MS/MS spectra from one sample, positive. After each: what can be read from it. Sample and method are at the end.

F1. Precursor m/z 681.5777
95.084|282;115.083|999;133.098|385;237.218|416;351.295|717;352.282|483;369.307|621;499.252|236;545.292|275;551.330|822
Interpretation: Tentative composition C40H77N2O6+. The call may need more than this one scan. Much of the strong signal is not assigned to this ion. Retention 10.5 min.

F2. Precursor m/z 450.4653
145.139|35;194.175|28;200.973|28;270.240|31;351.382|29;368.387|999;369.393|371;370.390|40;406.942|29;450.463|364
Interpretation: Likely formula C30H59NO ([M+H]+, ion C30H60NO+). Class: Fatty Acyls. Retention 10.6 min.
Assigned peaks: 450.463: C30H60NO+ precursor; 368.387: C24H50NO+ loss of C6H10

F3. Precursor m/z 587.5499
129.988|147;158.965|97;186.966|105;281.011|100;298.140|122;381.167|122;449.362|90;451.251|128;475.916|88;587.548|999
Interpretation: Composition C36H72N2NaO2+; not identified further. Another ion of the same compound would help confirm this. Retention 11.4 min.

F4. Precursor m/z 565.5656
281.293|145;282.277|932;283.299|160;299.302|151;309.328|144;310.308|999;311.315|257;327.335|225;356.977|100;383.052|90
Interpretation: [M+H]+ of C36H72N2O2; a weak lead is N-[2-(hexadecanoylamino)ethyl]octadecanamide, CCCCCCCCCCCCCCCCCC(=O)NCCNC(=O)CCCCCCCCCCCCCCC or something close to it. Retention 11.5 min.
Chance of each structure for C36H72N2O2 [M+H]+: N-[2-(hexadecanoylamino)ethyl]octadecanamide, CCCCCCCCCCCCCCCCCC(=O)NCCNC(=O)CCCCCCCCCCCCCCC: 67%; not listed: 33%
Assigned peaks: 327.335: C20H43N2O+; 310.308: C20H40NO+; 309.328: C20H41N2+; 283.299: C19H39O+; 282.277: C18H36NO+; 281.293: C18H37N2+

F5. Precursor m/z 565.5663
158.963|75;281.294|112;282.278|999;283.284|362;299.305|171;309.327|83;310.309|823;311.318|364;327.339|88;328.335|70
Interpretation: [M+H]+ of C36H72N2O2; probably N-[2-(hexadecanoylamino)ethyl]octadecanamide, CCCCCCCCCCCCCCCCCC(=O)NCCNC(=O)CCCCCCCCCCCCCCC or a near isomer. Retention 11.5 min.
Chance of each structure for C36H72N2O2 [M+H]+: N-[2-(hexadecanoylamino)ethyl]octadecanamide, CCCCCCCCCCCCCCCCCC(=O)NCCNC(=O)CCCCCCCCCCCCCCC: 71%; not listed: 29%
Assigned peaks: 310.309: C20H40NO+; 309.327: C20H41N2+; 299.305: C18H39N2O+; 282.278: C18H36NO+; 281.294: C18H37N2+

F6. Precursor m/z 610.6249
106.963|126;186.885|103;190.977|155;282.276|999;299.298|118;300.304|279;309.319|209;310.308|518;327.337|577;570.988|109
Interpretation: Tentative formulas, best first: C38H80N3O2+, score 0.13. Retention 11.5 min.

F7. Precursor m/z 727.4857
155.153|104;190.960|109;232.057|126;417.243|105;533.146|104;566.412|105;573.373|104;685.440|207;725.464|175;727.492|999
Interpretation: Tentative composition C38H73NaO9P+. Another ion of the same compound would help confirm this. Retention 11.7 min.

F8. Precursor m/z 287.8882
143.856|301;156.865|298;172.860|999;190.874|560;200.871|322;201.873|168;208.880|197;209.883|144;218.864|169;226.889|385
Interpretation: Tentative composition C5H4BrN3NaOS2+. A better scan would help confirm this. Retention 12.5 min.

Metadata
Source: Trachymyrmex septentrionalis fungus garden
Mass spectrometer: maXis
Preparation in this study: Fungus garden extracted with DCM:MeOH 2:1; UPLC on Kinetex 1.7 um C18 column (50x2.1 mm) with maXis Q-TOF (Bruker) ESI MS/MS.
Study design: Fungus gardens of the ant Trachymyrmex septentrionalis were extracted and profiled by LC-MS/MS for metabolomics. Samples are numbered fungus garden extracts with no explicit treatment groups, alongside methanol blanks and standard mixes.
Material: fungus garden
Method: C18 UHPLC, maXis Q-TOF ESI
Extract: DCM:MeOH 2:1
Dataset: 20180213 NSF FGA metadata MassIVE
